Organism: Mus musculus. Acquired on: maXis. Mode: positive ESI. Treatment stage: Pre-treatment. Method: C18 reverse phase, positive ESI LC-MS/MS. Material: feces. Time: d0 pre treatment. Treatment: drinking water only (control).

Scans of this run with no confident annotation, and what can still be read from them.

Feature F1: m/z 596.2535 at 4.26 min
(126.0205,496),(208.0638,275) "C7H14NO4S+",(213.1670,252) "C13H25S+",(227.1436,298) "C16H19O+",(227.1810,275) "C17H23+",(319.2424,420) "C24H31+"
(337.2522,801) "C24H33O+",(338.2566,267),(462.2674,999) "C22H40NO9+",(463.2688,521)
Call: C26H46NO10S2+; most likely C26H45NO10S2 as [M+H]+. No structure assigned. (p = 0.81).
Chance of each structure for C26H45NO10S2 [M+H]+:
- 3-Sulfocholyltaurine, CC(CCC(=O)NCCS(=O)(=O)O)C1CCC2C3C(O)CC4CC(OS(=O)(=O)O)CCC4(C)C3CC(O)C12C, p=0.22
- CC(CCC(=O)NCCS(=O)(=O)O)C1CCC2C3C(OS(=O)(=O)O)CC4CC(O)CCC4(C)C3CC(O)C12C, p=0.04
- CC(CCC(=O)NCCS(=O)(=O)O)C1CCC2C3C(OS(=O)(=O)O)C(O)C4CC(O)CCC4(C)C3CCC12C, p=0.04
- other, p=0.70

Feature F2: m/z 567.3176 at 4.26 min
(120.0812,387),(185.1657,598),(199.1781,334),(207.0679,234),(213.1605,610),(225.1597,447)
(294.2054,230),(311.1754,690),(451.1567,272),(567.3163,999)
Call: Small ions: 120.0812 C8H10N+.

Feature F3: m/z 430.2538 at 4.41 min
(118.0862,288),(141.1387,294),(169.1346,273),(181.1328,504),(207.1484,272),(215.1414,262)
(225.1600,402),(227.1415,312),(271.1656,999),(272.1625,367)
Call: Small ions: 169.1346 C9H17N2O+, 141.1387 C8H17N2+, 118.0862 C5H12NO2+.

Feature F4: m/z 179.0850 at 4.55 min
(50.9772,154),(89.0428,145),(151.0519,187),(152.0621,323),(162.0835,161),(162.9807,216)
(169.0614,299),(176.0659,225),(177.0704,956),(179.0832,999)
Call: Tentative composition C14H11+.

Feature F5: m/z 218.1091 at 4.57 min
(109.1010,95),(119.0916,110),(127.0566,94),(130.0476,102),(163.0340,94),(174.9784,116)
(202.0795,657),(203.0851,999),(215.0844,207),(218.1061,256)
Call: No confident match or formula.

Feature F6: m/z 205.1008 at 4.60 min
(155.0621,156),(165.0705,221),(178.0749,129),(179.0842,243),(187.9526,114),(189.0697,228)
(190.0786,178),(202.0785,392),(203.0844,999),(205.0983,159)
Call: Tentative composition C16H13+.

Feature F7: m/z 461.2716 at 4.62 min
(129.1025,61),(153.0708,71) "C12H9+",(233.0857,77),(274.0333,52),(288.1422,53),(301.6826,54)
(331.2061,60),(389.2502,999) "C18H38NaO7+",(390.2522,316),(461.2699,905) "C21H42NaO9+ (precursor)"
Call: C21H42NaO9+; most likely C21H42O9 as [M+Na]+. No structure assigned. A better scan would help confirm this. (p = 0.90).
Chance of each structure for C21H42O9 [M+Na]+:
- CCCCCCOCCOCCOCCOCCOCCOCCOCCC(=O)O, p=0.31
- CC(O)COC(C)COC(C)COC(C)COC(C)COC(C)COCCC(=O)O, p=0.14
- other, p=0.55

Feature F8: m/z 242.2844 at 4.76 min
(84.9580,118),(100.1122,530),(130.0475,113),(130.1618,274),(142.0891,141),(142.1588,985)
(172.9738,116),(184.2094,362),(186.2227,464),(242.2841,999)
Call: Composition C16H36N+; not identified further.

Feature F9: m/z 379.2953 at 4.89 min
(147.0809,773) "C10H11O+",(163.0757,550) "C10H11O2+",(171.1174,497) "C13H15+",(175.0775,414),(227.1803,332),(245.1905,327) "C17H25O+"
(344.2567,999) "C22H34NO2+",(345.2599,324),(361.2831,550) "C22H37N2O2+",(379.2906,298)
Call: Tentative composition C22H39N2O3+. (p = 0.54)

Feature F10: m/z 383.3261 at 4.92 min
(107.0859,128) "C8H11+",(137.0982,137),(149.1343,116),(161.1304,159),(175.1500,140),(313.2006,155)
(331.2135,197),(348.2884,999) "C22H38NO2+",(365.3153,416) "C22H41N2O2+",(366.3155,152)
Call: Tentative composition C22H43N2O3+. A better scan would help confirm this. (p = 0.78).
Chance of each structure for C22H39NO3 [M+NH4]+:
- 6-(2-oxo-4-tridecyloxetan-3-ylidene)hexanamide, CCCCCCCCCCCCCC1OC(=O)C1=CCCCCC(N)=O, p=0.11
- other, p=0.89

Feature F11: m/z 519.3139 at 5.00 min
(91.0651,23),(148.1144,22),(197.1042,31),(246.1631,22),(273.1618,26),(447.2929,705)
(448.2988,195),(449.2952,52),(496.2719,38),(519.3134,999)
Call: C24H48NaO10+; most likely C24H48O10 as [M+Na]+. No structure assigned. A better scan would help confirm this. (p = 0.79).
Chance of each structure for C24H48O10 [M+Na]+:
- CC(O)COC(C)COC(C)COC(C)COC(C)COC(C)COC(C)COCCC(=O)O, p=0.16
- CC(O)COC(C)COC(C)COC(C)COC(C)COC(C)COC(C)COC(C)C(=O)O (in silico), p=0.03
- other, p=0.81

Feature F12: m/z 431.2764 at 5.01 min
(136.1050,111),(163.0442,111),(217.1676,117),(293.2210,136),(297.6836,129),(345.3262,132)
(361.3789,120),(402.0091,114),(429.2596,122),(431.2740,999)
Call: Tentative composition C24H40NaO5+. A better scan would help confirm this. Some main peaks are unassigned, so the spectrum may be mixed.

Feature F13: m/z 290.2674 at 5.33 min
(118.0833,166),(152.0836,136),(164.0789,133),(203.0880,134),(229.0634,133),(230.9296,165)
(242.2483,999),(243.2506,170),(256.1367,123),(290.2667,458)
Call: Tentative composition C16H36NO3+. A better scan would help confirm this. Some main peaks are unassigned, so the spectrum may be mixed.

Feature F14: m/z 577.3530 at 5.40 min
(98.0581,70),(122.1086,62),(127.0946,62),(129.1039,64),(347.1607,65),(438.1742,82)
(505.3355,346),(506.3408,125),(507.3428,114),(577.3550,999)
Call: No confident match or formula.

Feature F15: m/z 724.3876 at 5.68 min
(120.0830,174),(129.1007,191),(283.1389,147) "C12H19N4O4+",(319.1606,156),(364.2173,692),(609.3257,211) "C40H41N4O2+"
(652.4240,173),(680.3644,350) "C43H46N5O3+",(681.3608,193) "C44H47N3O4+•",(724.3865,999) "C45H50N5O4+ (precursor)"
Call: Tentative composition C45H50N5O4+. (p = 0.56).
Chance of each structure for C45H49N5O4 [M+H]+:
- Vepdegestrant, O=C1CCC(N2Cc3cc(N4CCN(CC5CCN(c6ccc(C7c8ccc(O)cc8CCC7c7ccccc7)cc6)CC5)CC4)ccc3C2=O)C(=O)N1, p=0.46
- other, p=0.54
